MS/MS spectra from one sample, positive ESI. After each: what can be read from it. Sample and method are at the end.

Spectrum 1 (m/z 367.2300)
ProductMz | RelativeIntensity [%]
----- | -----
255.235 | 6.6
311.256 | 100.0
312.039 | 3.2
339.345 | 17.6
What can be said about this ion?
Formula candidates: C21H35O3S+ (41% of fragment height). RT = 46.8 min

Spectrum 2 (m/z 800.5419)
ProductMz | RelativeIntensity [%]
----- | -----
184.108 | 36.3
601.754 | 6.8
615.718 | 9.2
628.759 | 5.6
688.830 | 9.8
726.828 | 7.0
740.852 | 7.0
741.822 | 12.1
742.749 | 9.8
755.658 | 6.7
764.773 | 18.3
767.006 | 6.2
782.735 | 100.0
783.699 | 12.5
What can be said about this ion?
Tentative composition C43H79NO10P+. Some main peaks are unassigned, so the spectrum may be mixed. RT = 48.8 min

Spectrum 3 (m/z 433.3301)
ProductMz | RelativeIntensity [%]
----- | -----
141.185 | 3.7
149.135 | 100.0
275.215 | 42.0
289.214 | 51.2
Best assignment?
Tentative composition C27H45O4+. Some main peaks are unassigned, so the spectrum may be mixed. RT = 49.0 min

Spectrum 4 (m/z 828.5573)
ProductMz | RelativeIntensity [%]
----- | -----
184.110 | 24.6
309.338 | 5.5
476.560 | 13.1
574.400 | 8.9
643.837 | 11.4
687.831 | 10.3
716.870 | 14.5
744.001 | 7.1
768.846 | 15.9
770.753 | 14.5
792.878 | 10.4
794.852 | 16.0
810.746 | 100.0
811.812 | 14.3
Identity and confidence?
Tentative composition C41H83NO13P+. Some main peaks are unassigned, so the spectrum may be mixed. RT = 49.5 min

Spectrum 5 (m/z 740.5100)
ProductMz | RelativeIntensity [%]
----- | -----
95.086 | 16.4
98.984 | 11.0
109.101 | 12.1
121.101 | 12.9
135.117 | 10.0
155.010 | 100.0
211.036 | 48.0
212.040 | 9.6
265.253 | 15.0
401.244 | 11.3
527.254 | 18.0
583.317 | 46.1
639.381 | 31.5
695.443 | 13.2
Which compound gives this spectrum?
Fragments with one fitting formula: 135.117 C10H15+, 121.101 C9H13+, 109.101 C8H13+, 95.086 C7H11+. RT = 50.1 min

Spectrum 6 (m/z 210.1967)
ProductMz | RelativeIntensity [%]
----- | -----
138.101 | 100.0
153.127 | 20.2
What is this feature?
The ion is C12H24N3+. This scan alone may not settle the call. RT = 50.4 min

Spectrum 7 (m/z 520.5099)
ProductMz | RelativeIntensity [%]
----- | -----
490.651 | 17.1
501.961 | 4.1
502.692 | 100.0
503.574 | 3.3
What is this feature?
The ion is C34H66NO2+. This scan alone may not settle the call. Some main peaks are unassigned, so the spectrum may be mixed. RT = 50.4 min

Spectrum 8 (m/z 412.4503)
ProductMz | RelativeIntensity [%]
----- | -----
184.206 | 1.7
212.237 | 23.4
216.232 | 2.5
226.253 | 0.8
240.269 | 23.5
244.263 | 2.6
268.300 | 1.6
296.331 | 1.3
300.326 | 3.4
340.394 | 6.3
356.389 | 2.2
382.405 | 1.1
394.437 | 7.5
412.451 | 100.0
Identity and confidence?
C27H58NO+; most likely C27H57NO as [M+H]+. No structure assigned. Likely class: Organonitrogen compounds. RT = 52.4 min.
Peaks: m/z 412.451 precursor; m/z 382.405 C25H52NO+ loss of C2H6; m/z 356.389 C23H50NO+ loss of C4H8; m/z 340.394 C23H50N+ loss of C4H8O; m/z 300.326 C19H42NO+ loss of C8H16; m/z 296.331 C20H42N+ loss of C7H16O; m/z 268.300 C18H38N+ loss of C9H20O; m/z 244.263 C15H34NO+ loss of C12H24; m/z 240.269 C16H34N+ loss of C11H24O; m/z 216.232 C13H30NO+ loss of C14H28; m/z 212.237 C14H30N+; m/z 184.206 C12H26N+

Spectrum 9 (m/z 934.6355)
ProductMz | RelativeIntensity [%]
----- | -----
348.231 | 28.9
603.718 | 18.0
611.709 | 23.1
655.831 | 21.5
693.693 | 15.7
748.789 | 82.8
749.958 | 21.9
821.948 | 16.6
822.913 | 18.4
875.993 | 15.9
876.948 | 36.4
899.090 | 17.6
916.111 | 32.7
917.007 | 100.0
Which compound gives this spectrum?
Tentative composition C49H93NO13P+. Some main peaks are unassigned, so the spectrum may be mixed. RT = 55.3 min

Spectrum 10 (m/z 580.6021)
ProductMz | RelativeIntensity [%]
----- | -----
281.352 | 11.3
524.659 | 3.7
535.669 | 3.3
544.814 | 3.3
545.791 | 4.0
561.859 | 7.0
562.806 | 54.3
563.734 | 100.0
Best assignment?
The ion is C38H78NO2+. This scan alone may not settle the call. RT = 57.9 min

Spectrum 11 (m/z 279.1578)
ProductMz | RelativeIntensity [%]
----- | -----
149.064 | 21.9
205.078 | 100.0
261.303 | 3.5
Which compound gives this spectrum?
Tentative composition C16H23O4+. This scan alone may not settle the call. Some main peaks are unassigned, so the spectrum may be mixed. RT = 59.0 min

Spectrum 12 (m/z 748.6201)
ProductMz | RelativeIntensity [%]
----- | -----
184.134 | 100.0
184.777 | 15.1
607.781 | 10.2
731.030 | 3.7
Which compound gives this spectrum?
Formula candidates: C42H87NO7P+ (42% of fragment height); C49H82NO4+ (42% of fragment height). RT = 61.2 min

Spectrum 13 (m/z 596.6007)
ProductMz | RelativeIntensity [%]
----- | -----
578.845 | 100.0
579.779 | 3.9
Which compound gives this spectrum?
Tentative composition C38H78NO3+. This scan alone may not settle the call. Some main peaks are unassigned, so the spectrum may be mixed. RT = 63.1 min

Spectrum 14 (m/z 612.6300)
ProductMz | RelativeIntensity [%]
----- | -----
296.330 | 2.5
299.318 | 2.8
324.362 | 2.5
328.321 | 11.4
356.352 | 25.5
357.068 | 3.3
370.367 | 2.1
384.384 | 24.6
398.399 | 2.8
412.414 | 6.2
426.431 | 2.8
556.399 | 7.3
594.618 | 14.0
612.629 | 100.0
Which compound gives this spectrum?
Tentative composition C39H82NO3+. RT = 63.9 min.
Peaks: m/z 612.629 precursor; m/z 594.618 C39H80NO2+ loss of H2O; m/z 426.431 C27H56NO2+ loss of C12H26O; m/z 412.414 C26H54NO2+; m/z 398.399 C25H52NO2+; m/z 384.384 C24H50NO2+; m/z 370.367 C23H48NO2+; m/z 356.352 C22H46NO2+; m/z 328.321 C20H42NO2+; m/z 324.362 C22H46N+; m/z 296.330 C20H42N+

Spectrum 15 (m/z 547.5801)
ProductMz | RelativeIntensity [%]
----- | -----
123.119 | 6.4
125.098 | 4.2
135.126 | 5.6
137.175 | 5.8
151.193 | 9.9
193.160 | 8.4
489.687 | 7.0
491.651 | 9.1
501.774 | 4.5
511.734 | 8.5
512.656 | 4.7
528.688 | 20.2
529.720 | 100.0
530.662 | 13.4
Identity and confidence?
Tentative composition C38H75O+. This scan alone may not settle the call. RT = 64.5 min

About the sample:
Species: Homo sapiens
Acquired on: LTQ Orbitrap Velos
Study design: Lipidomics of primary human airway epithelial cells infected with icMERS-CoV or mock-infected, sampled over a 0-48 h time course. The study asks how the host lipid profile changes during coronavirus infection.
Material: primary human airway epithelial cells
Method: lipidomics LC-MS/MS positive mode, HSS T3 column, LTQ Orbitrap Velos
Treatment: mock infection
Time: 24 h
Study: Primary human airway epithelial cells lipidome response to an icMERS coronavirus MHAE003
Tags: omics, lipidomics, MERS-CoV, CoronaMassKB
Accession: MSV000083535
